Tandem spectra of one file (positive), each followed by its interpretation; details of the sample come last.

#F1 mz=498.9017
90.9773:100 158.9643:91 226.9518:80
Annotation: Probably not a sample metabolite as such: salt cluster ion, C7H3O10F6Na6+. Elutes at 12.5 min.

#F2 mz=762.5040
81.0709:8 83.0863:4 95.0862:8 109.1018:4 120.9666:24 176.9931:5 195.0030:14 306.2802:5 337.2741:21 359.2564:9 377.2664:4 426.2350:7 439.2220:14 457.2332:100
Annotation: Assigned ions: 457.2332 C21H39NaO7P+, 359.2564 C21H36NaO3+, 337.2741 C21H37O3+, 195.0030 C3H9NaO6P+. Tentatively LNAPE 18:2/N-18:2, CCCCCC=CCC=CCCCCCCCC(=O)NCCOP(=O)(O)OCC(O)COC(=O)CCCCCCCC=CCC=CCCCCC or a related isomer (C41H74NO8P, [M+Na]+). Elutes at 12.6 min.
Chance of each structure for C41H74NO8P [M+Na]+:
LNAPE 18:2/N-18:2, CCCCCC=CCC=CCCCCCCCC(=O)NCCOP(=O)(O)OCC(O)COC(=O)CCCCCCCC=CCC=CCCCCC (59%)
none of these (41%)

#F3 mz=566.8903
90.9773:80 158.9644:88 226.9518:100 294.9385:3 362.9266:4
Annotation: Likely inorganic or metal-containing ion. Elutes at 12.6 min.

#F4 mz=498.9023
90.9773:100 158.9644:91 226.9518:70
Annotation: Probably not a sample metabolite as such: salt cluster ion, C7H3O10F6Na6+. Elutes at 12.6 min.

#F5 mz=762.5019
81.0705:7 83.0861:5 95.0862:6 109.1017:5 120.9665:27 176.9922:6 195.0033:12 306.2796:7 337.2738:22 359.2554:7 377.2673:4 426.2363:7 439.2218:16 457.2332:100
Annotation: Assigned ions: 457.2332 C21H39NaO7P+, 337.2738 C21H37O3+, 195.0033 C3H9NaO6P+. Tentatively LNAPE 18:2/N-18:2, CCCCCC=CCC=CCCCCCCCC(=O)NCCOP(=O)(O)OCC(O)COC(=O)CCCCCCCC=CCC=CCCCCC or a related isomer (C41H74NO8P, [M+Na]+). Elutes at 12.6 min.
Chance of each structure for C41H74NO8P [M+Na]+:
LNAPE 18:2/N-18:2, CCCCCC=CCC=CCCCCCCCC(=O)NCCOP(=O)(O)OCC(O)COC(=O)CCCCCCCC=CCC=CCCCCC (59%)
none of these (41%)

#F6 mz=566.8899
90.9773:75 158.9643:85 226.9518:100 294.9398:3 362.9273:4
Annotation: Likely inorganic or metal-containing ion. Elutes at 12.7 min.

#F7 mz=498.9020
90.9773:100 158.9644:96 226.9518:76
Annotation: Probably not a sample metabolite as such: salt cluster ion, C7H3O10F6Na6+. Elutes at 12.7 min.

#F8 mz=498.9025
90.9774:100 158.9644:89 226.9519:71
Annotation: Probably not a sample metabolite as such: salt cluster ion, C7H3O10F6Na6+. Elutes at 12.8 min.

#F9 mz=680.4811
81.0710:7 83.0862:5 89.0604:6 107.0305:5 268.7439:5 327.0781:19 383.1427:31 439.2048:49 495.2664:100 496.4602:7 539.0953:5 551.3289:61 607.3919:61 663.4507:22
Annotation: Fragment formulas: 607.3919 C38H56O4P+, 551.3289 C34H48O4P+, 495.2664 C30H40O4P+, 439.2048 C26H32O4P+. [M+NH4]+ of C42H63O4P, probably Tris(2,4-di-tert-butylphenyl)phosphate, CC(C)(C)c1ccc(OP(=O)(Oc2ccc(C(C)(C)C)cc2C(C)(C)C)Oc2ccc(C(C)(C)C)cc2C(C)(C)C)c(C(C)(C)C)c1. Elutes at 12.8 min.
Chance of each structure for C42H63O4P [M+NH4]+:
Tris(2,4-di-tert-butylphenyl)phosphate, CC(C)(C)c1ccc(OP(=O)(Oc2ccc(C(C)(C)C)cc2C(C)(C)C)Oc2ccc(C(C)(C)C)cc2C(C)(C)C)c(C(C)(C)C)c1 (83%)
none of these (17%)

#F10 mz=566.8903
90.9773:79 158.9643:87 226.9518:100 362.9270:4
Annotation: Likely inorganic or metal-containing ion. Elutes at 12.8 min.

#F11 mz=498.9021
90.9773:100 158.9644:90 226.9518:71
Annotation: Probably not a sample metabolite as such: salt cluster ion, C7H3O10F6Na6+. Elutes at 12.9 min.

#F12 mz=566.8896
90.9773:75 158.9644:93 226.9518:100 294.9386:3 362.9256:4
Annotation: Likely inorganic or metal-containing ion. Elutes at 12.9 min.

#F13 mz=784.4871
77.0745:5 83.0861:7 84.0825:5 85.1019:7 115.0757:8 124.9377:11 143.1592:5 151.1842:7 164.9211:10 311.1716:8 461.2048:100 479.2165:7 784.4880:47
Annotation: By mass alone: 115.0757 C6H11O2+, 85.1019 C6H13+, 83.0861 C6H11+. Elutes at 13.0 min.

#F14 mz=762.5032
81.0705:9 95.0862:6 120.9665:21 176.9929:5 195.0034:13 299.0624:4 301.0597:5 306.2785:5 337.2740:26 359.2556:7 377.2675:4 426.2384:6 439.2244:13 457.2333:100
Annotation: Tentatively LNAPE 18:2/N-18:2, CCCCCC=CCC=CCCCCCCCC(=O)NCCOP(=O)(O)OCC(O)COC(=O)CCCCCCCC=CCC=CCCCCC or a related isomer (C41H74NO8P, [M+Na]+). This scan alone may not settle the call. Elutes at 13.0 min.
Chance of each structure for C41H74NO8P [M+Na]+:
LNAPE 18:2/N-18:2, CCCCCC=CCC=CCCCCCCCC(=O)NCCOP(=O)(O)OCC(O)COC(=O)CCCCCCCC=CCC=CCCCCC (61%)
none of these (39%)

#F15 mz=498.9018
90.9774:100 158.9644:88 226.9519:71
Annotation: Probably not a sample metabolite as such: salt cluster ion, C7H3O10F6Na6+. Elutes at 13.0 min.

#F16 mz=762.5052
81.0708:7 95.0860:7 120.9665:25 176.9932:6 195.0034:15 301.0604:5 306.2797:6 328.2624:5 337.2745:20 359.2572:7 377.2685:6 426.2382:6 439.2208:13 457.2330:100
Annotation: Tentatively LNAPE 18:2/N-18:2, CCCCCC=CCC=CCCCCCCCC(=O)NCCOP(=O)(O)OCC(O)COC(=O)CCCCCCCC=CCC=CCCCCC or a related isomer (C41H74NO8P, [M+Na]+). This scan alone may not settle the call. Elutes at 13.0 min.
Chance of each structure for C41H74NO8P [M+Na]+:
LNAPE 18:2/N-18:2, CCCCCC=CCC=CCCCCCCCC(=O)NCCOP(=O)(O)OCC(O)COC(=O)CCCCCCCC=CCC=CCCCCC (65%)
none of these (35%)

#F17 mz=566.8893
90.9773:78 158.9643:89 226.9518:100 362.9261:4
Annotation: Likely inorganic or metal-containing ion. Elutes at 13.0 min.

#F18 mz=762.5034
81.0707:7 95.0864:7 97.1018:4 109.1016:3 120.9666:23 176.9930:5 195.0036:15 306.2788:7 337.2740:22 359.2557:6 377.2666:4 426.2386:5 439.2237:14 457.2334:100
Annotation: Fragment formulas: 457.2334 C21H39NaO7P+, 337.2740 C21H37O3+, 195.0036 C3H9NaO6P+. Tentatively LNAPE 18:2/N-18:2, CCCCCC=CCC=CCCCCCCCC(=O)NCCOP(=O)(O)OCC(O)COC(=O)CCCCCCCC=CCC=CCCCCC or a related isomer (C41H74NO8P, [M+Na]+). Elutes at 13.1 min.
Chance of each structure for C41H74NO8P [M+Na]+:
LNAPE 18:2/N-18:2, CCCCCC=CCC=CCCCCCCCC(=O)NCCOP(=O)(O)OCC(O)COC(=O)CCCCCCCC=CCC=CCCCCC (33%)
none of these (67%)

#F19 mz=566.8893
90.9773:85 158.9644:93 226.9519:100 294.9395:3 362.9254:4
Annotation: Likely inorganic or metal-containing ion. Elutes at 13.1 min.

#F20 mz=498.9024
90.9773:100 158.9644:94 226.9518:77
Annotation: Probably not a sample metabolite as such: salt cluster ion, C7H3O10F6Na6+. Elutes at 13.2 min.

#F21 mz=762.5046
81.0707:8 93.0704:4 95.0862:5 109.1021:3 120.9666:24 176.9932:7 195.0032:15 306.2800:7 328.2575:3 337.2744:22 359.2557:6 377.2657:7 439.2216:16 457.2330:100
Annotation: Tentatively LNAPE 18:2/N-18:2, CCCCCC=CCC=CCCCCCCCC(=O)NCCOP(=O)(O)OCC(O)COC(=O)CCCCCCCC=CCC=CCCCCC or a related isomer (C41H74NO8P, [M+Na]+). This scan alone may not settle the call. Elutes at 13.2 min.
Chance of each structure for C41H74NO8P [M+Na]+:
LNAPE 18:2/N-18:2, CCCCCC=CCC=CCCCCCCCC(=O)NCCOP(=O)(O)OCC(O)COC(=O)CCCCCCCC=CCC=CCCCCC (66%)
none of these (34%)

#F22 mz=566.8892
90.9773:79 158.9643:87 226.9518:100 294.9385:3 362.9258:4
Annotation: Likely inorganic or metal-containing ion. Elutes at 13.2 min.

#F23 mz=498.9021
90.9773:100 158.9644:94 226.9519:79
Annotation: Probably not a sample metabolite as such: salt cluster ion, C7H3O10F6Na6+. Elutes at 13.3 min.

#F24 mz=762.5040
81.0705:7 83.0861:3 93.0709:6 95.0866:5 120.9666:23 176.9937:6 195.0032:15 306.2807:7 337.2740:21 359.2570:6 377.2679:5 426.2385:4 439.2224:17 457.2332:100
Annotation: Tentatively LNAPE 18:2/N-18:2, CCCCCC=CCC=CCCCCCCCC(=O)NCCOP(=O)(O)OCC(O)COC(=O)CCCCCCCC=CCC=CCCCCC or a related isomer (C41H74NO8P, [M+Na]+). This scan alone may not settle the call. Elutes at 13.3 min.
Chance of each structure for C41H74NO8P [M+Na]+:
LNAPE 18:2/N-18:2, CCCCCC=CCC=CCCCCCCCC(=O)NCCOP(=O)(O)OCC(O)COC(=O)CCCCCCCC=CCC=CCCCCC (63%)
none of these (37%)

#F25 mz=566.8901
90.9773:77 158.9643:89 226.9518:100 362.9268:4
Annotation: Likely inorganic or metal-containing ion. Elutes at 13.3 min.

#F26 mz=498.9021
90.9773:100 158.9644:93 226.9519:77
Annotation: Probably not a sample metabolite as such: salt cluster ion, C7H3O10F6Na6+. Elutes at 13.4 min.

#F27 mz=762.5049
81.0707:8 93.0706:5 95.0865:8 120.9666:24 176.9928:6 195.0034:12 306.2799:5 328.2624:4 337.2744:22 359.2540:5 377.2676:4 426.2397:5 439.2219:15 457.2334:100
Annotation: Assigned ions: 457.2334 C21H39NaO7P+, 337.2744 C21H37O3+, 195.0034 C3H9NaO6P+. Tentatively LNAPE 18:2/N-18:2, CCCCCC=CCC=CCCCCCCCC(=O)NCCOP(=O)(O)OCC(O)COC(=O)CCCCCCCC=CCC=CCCCCC or a related isomer (C41H74NO8P, [M+Na]+). Elutes at 13.4 min.
Chance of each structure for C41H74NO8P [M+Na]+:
LNAPE 18:2/N-18:2, CCCCCC=CCC=CCCCCCCCC(=O)NCCOP(=O)(O)OCC(O)COC(=O)CCCCCCCC=CCC=CCCCCC (33%)
none of these (67%)

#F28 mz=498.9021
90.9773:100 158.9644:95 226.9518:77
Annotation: Probably not a sample metabolite as such: salt cluster ion, C7H3O10F6Na6+. Elutes at 13.5 min.

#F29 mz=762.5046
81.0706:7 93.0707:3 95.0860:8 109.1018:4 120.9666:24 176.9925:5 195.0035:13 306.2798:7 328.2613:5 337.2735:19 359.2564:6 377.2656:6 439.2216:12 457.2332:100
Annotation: Tentatively LNAPE 18:2/N-18:2, CCCCCC=CCC=CCCCCCCCC(=O)NCCOP(=O)(O)OCC(O)COC(=O)CCCCCCCC=CCC=CCCCCC or a related isomer (C41H74NO8P, [M+Na]+). This scan alone may not settle the call. Elutes at 13.5 min.
Chance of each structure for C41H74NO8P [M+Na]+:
LNAPE 18:2/N-18:2, CCCCCC=CCC=CCCCCCCCC(=O)NCCOP(=O)(O)OCC(O)COC(=O)CCCCCCCC=CCC=CCCCCC (66%)
none of these (34%)

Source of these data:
Source: Mus musculus
Mass spectrometer: Q Exactive
Preparation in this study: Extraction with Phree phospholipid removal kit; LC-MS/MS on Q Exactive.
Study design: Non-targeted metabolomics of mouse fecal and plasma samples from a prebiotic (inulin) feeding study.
Treatment: inulin prebiotic
Material: plasma
Extract: Phree phospholipid removal kit
Title: Plasma and Fecal Samples
MassIVE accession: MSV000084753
